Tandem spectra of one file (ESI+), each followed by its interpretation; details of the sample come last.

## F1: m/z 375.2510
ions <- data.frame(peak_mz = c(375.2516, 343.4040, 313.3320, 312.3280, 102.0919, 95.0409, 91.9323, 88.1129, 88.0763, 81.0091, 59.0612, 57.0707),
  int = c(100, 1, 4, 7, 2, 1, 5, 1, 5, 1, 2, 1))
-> Tentative composition C21H36NaO4+. This ion alone may not settle the call. RT = 3.7 min

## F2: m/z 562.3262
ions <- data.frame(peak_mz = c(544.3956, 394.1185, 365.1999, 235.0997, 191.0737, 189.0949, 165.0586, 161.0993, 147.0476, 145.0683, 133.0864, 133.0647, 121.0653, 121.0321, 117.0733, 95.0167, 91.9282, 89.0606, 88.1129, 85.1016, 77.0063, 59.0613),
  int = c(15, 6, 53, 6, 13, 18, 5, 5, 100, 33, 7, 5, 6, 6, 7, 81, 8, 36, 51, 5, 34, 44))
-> Fragments with one fitting formula: 89.0606 C4H9O2+, 88.1129 C5H14N+, 59.0613 C2H7N2+. RT = 3.8 min

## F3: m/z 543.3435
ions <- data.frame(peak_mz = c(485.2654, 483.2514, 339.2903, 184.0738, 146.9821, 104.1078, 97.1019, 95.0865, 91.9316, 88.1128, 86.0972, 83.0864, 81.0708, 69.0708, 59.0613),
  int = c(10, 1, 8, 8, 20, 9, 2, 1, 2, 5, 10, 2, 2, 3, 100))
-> Fragments with one fitting formula: 104.1078 C5H14NO+, 86.0972 C5H12N+, 59.0613 C2H7N2+. Tentative formulas, best first: C31H47N2O6+ 0.47. RT = 3.9 min

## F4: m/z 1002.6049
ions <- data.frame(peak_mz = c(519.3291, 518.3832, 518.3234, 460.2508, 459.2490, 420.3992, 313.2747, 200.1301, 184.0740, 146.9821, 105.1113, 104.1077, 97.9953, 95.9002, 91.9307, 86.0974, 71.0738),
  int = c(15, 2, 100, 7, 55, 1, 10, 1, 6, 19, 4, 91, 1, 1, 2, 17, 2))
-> Fragments with one fitting formula: 104.1077 C5H14NO+, 86.0974 C5H12N+. RT = 3.8 min

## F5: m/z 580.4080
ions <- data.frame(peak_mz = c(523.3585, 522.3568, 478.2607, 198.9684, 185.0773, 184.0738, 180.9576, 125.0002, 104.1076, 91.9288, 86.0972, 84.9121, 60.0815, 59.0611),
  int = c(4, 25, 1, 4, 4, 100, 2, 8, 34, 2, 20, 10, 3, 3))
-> Tentative composition C28H59N3O7P+. RT = 3.8 min.
Peak formulas, by exact mass: 86.0972: C5H12N+ | 104.1076: C5H14NO+ | 125.0002: C2H6O4P+ | 522.3568: C26H53NO7P+ loss of C2H6N2

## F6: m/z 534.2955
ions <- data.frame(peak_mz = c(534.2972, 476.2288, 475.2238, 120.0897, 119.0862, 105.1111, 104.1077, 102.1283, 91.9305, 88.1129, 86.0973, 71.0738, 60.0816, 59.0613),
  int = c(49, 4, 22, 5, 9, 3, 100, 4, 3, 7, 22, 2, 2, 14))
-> Probably LPC 16:0, C24H50NO7P, as [M+K]+. RT = 3.8 min.
Peak formulas, by exact mass: 86.0973: C5H12N+ | 88.1129: C5H14N+ | 102.1283: C6H16N+ | 104.1077: C5H14NO+ | 119.0862: C9H11+ | 475.2238: C21H41KO7P+ loss of C3H9N | 534.2972: C24H50KNO7P+ (precursor)

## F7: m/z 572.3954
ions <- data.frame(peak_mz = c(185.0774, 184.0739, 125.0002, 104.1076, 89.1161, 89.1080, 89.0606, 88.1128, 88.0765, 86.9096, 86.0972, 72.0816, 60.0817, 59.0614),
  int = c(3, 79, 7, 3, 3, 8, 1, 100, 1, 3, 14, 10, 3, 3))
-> Fragments with one fitting formula: 89.1080 C4H13N2+, 88.1128 C5H14N+, 86.0972 C5H12N+, 72.0816 C4H10N+. RT = 3.8 min

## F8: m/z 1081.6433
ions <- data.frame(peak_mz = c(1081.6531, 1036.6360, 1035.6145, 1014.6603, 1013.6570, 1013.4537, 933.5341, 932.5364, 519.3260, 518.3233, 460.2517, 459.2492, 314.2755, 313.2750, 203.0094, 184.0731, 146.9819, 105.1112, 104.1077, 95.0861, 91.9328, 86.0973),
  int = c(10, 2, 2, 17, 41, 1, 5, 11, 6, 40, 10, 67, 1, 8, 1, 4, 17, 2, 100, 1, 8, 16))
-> Fragments with one fitting formula: 104.1077 C5H14NO+, 86.0973 C5H12N+. RT = 3.8 min

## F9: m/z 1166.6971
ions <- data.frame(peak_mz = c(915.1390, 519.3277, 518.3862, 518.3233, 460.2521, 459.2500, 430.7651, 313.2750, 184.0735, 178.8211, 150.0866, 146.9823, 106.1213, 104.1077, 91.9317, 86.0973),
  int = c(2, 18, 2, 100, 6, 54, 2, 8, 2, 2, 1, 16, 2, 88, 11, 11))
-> Fragments with one fitting formula: 104.1077 C5H14NO+, 86.0973 C5H12N+. RT = 3.9 min

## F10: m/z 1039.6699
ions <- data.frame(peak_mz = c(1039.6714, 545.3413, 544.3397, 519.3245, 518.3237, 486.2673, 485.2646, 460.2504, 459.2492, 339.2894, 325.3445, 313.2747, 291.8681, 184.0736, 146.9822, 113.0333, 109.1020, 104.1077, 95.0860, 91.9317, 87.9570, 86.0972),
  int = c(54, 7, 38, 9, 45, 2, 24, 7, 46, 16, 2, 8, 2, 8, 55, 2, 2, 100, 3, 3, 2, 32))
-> Probably LPC 18:2, C26H50NO7P, as [2M+H]+. This ion alone may not settle the call. RT = 3.8 min.
Peak formulas, by exact mass: 86.0972: C5H12N+ | 104.1077: C5H14NO+ | 184.0736: C5H15NO4P+ | 313.2747: C19H37O3+ | 339.2894: C21H39O3+ | 1039.6714: C52H101N2O14P2+ (precursor)

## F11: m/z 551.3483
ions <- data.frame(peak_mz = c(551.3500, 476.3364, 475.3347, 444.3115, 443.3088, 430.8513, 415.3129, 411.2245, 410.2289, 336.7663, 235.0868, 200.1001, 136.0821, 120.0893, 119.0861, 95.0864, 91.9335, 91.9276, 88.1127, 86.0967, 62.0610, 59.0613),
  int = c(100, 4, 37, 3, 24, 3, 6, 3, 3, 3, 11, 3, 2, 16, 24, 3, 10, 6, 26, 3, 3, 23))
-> Fragments with one fitting formula: 119.0861 C9H11+, 95.0864 C7H11+, 88.1127 C5H14N+, 86.0967 C5H12N+, 62.0610 C2H8NO+, 59.0613 C2H7N2+. Tentative formulas, best first: C33H47N2O5+ 0.19. RT = 3.9 min

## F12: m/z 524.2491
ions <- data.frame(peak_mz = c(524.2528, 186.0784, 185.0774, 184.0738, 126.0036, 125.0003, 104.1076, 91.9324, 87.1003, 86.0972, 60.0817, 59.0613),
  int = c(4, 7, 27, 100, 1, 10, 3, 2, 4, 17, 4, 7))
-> Fragments with one fitting formula: 86.0972 C5H12N+, 59.0613 C2H7N2+. RT = 3.8 min

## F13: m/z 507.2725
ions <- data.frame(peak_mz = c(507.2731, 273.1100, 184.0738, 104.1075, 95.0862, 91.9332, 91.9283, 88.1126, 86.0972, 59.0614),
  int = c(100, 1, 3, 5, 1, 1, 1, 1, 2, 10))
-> Fragments with one fitting formula: 104.1075 C5H14NO+, 95.0862 C7H11+, 88.1126 C5H14N+, 86.0972 C5H12N+, 59.0614 C2H7N2+. RT = 3.7 min

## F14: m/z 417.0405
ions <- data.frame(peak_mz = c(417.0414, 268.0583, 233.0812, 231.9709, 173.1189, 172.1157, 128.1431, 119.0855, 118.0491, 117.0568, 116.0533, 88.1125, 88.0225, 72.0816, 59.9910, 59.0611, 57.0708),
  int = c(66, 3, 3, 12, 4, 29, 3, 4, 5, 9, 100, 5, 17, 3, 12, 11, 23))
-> Fragments with one fitting formula: 59.0611 C2H7N2+, 57.0708 C4H9+. Tentative formulas, best first: C13H18N2NaO8S2+ 0.25. RT = 3.8 min

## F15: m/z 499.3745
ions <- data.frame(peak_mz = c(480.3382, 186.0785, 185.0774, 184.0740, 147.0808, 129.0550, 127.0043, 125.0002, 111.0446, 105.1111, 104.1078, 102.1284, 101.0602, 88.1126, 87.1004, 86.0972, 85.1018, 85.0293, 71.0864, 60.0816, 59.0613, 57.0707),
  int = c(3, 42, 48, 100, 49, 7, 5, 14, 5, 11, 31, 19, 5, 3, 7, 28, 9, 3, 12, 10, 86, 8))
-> Fragments with one fitting formula: 104.1078 C5H14NO+, 102.1284 C6H16N+, 86.0972 C5H12N+, 85.1018 C6H13+, 71.0864 C5H11+, 60.0816 C3H10N+, 59.0613 C2H7N2+, 57.0707 C4H9+. RT = 3.7 min

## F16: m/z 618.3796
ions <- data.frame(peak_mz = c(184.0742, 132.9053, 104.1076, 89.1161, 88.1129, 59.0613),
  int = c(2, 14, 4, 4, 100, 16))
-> Fragments with one fitting formula: 88.1129 C5H14N+, 59.0613 C2H7N2+. RT = 3.8 min

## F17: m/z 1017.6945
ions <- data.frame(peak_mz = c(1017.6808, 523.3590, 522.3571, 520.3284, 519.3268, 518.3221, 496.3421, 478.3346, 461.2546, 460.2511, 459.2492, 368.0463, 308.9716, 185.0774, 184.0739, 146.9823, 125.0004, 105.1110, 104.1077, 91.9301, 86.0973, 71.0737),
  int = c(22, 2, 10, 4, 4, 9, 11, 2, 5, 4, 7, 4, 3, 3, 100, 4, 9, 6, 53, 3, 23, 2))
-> Fragments with one fitting formula: 104.1077 C5H14NO+, 86.0973 C5H12N+. RT = 3.8 min

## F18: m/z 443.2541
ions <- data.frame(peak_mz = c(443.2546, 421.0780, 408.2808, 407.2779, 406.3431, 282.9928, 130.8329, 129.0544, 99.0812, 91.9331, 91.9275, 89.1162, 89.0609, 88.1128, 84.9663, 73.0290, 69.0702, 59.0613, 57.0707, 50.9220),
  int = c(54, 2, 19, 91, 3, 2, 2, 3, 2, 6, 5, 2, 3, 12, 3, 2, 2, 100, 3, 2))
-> Neutral losses: HCl to 407.2779. Fragments with one fitting formula: 88.1128 C5H14N+, 59.0613 C2H7N2+. RT = 3.7 min

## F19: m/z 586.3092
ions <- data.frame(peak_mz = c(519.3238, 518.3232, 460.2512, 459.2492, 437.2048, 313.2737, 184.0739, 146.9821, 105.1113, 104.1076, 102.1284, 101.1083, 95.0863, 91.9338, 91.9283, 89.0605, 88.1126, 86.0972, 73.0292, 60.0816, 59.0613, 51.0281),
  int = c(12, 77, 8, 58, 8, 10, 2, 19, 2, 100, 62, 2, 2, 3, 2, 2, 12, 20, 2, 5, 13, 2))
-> Fragments with one fitting formula: 104.1076 C5H14NO+, 102.1284 C6H16N+, 88.1126 C5H14N+, 86.0972 C5H12N+, 60.0816 C3H10N+, 59.0613 C2H7N2+. RT = 3.8 min

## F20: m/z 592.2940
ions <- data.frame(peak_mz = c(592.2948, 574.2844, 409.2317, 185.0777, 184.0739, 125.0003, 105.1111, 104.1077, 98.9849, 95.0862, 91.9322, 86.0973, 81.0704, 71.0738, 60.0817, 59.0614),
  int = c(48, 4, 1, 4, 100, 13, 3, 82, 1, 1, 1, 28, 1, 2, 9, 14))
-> Fragments with one fitting formula: 104.1077 C5H14NO+, 86.0973 C5H12N+, 60.0817 C3H10N+, 59.0614 C2H7N2+. RT = 3.7 min

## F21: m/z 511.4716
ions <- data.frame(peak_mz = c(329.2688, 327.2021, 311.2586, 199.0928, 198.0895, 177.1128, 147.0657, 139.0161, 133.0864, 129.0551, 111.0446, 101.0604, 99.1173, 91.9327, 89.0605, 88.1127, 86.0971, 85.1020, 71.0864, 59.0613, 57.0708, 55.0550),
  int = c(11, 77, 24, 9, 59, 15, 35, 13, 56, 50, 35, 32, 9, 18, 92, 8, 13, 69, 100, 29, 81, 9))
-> Fragments with one fitting formula: 99.1173 C7H15+, 89.0605 C4H9O2+, 88.1127 C5H14N+, 86.0971 C5H12N+, 85.1020 C6H13+, 71.0864 C5H11+, 59.0613 C2H7N2+, 57.0708 C4H9+, 55.0550 C4H7+. RT = 3.8 min

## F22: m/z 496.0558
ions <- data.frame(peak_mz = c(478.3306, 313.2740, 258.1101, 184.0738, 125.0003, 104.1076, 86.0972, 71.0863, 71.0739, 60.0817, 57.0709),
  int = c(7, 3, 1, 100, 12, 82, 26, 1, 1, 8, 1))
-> Fragments with one fitting formula: 104.1076 C5H14NO+, 86.0972 C5H12N+, 60.0817 C3H10N+. Tentative formulas, best first: C14H19NNaO17+ 0.16. RT = 3.8 min

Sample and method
Organism or sample type: Homo sapiens
Instrument: Q-Exactive
Preparation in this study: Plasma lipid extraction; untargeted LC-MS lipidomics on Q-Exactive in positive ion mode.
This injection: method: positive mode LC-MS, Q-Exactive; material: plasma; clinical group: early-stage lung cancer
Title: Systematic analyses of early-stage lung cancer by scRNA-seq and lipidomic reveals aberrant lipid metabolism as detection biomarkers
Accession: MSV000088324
